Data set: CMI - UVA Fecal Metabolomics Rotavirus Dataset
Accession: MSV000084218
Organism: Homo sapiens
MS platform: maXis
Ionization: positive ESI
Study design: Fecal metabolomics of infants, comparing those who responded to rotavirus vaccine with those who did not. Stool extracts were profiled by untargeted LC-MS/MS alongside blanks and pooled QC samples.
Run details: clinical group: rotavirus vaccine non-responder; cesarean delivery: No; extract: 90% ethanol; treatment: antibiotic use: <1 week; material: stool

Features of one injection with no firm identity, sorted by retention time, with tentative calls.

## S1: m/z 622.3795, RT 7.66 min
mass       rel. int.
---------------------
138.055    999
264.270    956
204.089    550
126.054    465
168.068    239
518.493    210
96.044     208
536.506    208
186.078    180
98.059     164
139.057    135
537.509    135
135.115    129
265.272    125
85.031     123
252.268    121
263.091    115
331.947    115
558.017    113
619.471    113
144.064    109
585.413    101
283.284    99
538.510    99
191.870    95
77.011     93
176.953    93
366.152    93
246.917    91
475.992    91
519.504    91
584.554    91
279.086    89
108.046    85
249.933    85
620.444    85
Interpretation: Tentative composition C30H56NO12+.

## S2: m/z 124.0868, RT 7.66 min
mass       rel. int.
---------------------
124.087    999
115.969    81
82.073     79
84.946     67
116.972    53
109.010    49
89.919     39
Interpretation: Tentative composition C6H10N3+. This scan alone may not settle the call.

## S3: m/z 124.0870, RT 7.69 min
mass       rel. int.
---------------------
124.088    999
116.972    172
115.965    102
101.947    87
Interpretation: Reads as inorganic or metal-containing ion.

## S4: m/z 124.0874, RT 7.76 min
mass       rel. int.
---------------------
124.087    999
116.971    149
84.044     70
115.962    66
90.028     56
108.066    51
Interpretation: Tentative composition C6H10N3+.

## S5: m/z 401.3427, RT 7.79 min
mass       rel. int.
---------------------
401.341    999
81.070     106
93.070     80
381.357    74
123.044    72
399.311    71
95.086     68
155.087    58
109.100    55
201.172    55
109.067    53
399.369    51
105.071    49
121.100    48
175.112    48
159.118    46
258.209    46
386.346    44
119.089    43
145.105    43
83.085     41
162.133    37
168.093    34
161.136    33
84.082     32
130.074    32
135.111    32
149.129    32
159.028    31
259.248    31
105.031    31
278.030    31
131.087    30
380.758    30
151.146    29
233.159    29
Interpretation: Possibly a dimer of the ion at 201.172. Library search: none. No confident formula. By mass alone: 159.118 C12H15+, 95.086 C7H11+, 93.070 C7H9+, 83.085 C6H11+, 81.070 C6H9+.

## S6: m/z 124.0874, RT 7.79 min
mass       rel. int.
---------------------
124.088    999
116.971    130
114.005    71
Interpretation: Ion formula C6H10N3+; adduct and structure open. This scan alone may not settle the call.

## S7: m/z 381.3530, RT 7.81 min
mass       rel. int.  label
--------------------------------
381.353    999        C28H45+ precursor
159.117    365        C12H15+
145.102    328        C11H13+
147.118    266        C11H15+
95.085     233        C7H11+
131.086    155        C10H11+
107.084    150
83.084     132
135.116    131        C10H15+
119.086    129        C9H11+
109.101    118        C8H13+
105.070    117        C8H9+
233.228    105
161.136    103
241.194    97
157.101    95         C12H13+
81.069     91         C6H9+
128.063    88         C10H8+•
85.102     70         C6H13+
117.069    70         C9H9+
125.130    68
93.068     67
167.147    65
136.122    62
129.095    61
97.102     60
133.108    60
111.116    57
189.010    56
275.270    54
121.058    53
205.200    51
261.260    48
101.061    47
146.064    45
199.146    45
Interpretation: Tentative composition C28H45+.

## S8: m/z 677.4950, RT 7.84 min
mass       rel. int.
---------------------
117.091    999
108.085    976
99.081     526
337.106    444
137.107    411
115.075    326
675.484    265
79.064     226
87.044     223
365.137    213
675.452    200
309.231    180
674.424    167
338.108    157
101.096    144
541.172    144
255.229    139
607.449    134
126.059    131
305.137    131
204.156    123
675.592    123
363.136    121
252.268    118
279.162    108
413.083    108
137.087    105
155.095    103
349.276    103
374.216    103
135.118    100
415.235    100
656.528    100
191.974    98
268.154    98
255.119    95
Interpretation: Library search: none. No confident formula. By mass alone: 137.107 C8H13N2+, 135.118 C10H15+, 99.081 C6H11O+, 87.044 C4H7O2+.

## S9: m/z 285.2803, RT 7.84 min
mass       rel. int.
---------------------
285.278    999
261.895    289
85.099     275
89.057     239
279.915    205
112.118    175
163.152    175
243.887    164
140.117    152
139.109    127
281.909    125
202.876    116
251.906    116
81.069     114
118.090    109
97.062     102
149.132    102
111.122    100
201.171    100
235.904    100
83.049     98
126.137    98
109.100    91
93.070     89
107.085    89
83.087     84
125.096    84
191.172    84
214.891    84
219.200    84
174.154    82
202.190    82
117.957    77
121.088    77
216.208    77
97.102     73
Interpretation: Tentative composition C18H37O2+. This scan alone may not settle the call. Much of the strong signal is not assigned to this ion.

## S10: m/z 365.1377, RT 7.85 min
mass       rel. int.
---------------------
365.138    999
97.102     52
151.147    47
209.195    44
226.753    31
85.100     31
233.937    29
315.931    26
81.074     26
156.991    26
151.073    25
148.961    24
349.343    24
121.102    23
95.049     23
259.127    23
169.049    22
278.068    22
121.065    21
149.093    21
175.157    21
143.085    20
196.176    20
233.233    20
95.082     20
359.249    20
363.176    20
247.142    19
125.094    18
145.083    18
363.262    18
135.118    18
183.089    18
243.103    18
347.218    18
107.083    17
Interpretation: Tentative composition C20H22NaO5+. Another ion of the same compound would help confirm this.

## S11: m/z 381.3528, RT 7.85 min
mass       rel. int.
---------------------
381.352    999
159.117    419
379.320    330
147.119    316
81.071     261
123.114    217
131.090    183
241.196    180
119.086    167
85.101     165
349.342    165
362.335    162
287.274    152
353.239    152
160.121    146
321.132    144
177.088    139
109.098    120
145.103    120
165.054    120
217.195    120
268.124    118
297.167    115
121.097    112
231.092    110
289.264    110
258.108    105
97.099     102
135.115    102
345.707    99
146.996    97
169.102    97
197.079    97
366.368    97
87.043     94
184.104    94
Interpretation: Tentative composition C28H45+. Much of the strong signal is not assigned to this ion.

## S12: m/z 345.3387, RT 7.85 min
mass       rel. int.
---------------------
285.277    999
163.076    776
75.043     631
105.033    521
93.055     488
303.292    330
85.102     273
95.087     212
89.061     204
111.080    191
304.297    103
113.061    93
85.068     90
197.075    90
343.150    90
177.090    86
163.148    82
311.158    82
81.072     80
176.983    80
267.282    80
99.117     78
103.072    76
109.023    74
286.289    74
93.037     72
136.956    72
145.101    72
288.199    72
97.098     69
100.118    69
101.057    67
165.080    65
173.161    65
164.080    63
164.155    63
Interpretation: Tentative composition C21H45O3+. This scan alone may not settle the call.

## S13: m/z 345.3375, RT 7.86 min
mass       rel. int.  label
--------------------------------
285.280    999        C18H37O2+ (loss of C3H8O)
163.075    581
75.043     395        C3H7O2+
93.054     296        C3H9O3+
105.033    290
85.100     277        C6H13+
286.286    265
303.292    240
97.101     185        C7H13+
285.246    166
89.059     146
109.100    146
81.070     133        C6H9+
95.085     121        C7H11+
267.269    105        C18H35O+ (loss of C3H10O2)
106.038    99
137.133    87         C10H17+
123.120    79
164.077    79
81.037     77
130.999    76
247.114    74
127.146    66
153.131    66
151.148    64         C11H19+
283.107    64
82.071     63
219.199    63
145.015    60
193.100    57
176.990    55
179.056    55
307.210    52
139.073    51
155.016    51
125.133    50         C9H17+
Interpretation: Tentative composition C21H45O3+.

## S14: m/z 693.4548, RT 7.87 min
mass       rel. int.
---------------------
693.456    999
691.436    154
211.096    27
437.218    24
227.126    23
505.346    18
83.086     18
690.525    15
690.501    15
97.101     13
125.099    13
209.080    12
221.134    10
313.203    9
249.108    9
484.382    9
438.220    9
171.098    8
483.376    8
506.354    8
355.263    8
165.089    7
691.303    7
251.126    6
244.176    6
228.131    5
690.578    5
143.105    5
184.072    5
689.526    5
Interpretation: Ion formula C37H66NaO10+; adduct and structure open. Another ion of the same compound would help confirm this.

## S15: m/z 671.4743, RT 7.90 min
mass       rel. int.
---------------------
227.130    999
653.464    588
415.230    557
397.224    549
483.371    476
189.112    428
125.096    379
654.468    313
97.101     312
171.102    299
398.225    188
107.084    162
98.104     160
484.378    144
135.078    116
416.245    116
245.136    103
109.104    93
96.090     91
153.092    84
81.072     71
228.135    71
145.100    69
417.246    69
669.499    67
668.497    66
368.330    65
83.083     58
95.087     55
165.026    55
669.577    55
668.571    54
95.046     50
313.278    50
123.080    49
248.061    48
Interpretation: Ion formula C37H67O10+; adduct and structure open. This scan alone may not settle the call.

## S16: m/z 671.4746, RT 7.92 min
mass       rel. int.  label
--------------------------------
415.232    999        C21H35O8+
227.129    925        C12H19O4+
397.228    760
483.367    434        C28H51O6+
125.096    404        C8H13O+
484.380    277
653.455    231
97.102     213        C7H13+
171.110    209
81.071     169
416.236    159
669.403    155
143.101    135
654.474    127        C37H66O9+•
153.092    125        C9H13O2+
371.108    111
131.076    105
313.278    102
283.047    97
398.232    97
484.114    97
669.458    96
651.519    94
655.475    94
242.189    90
91.054     88         C7H7+
327.189    86
143.083    84
175.089    84
154.091    82
246.151    82
338.181    82
372.813    82
397.385    82         C29H49+
79.055     80         C6H7+
339.297    80
Interpretation: Tentative composition C37H67O10+.
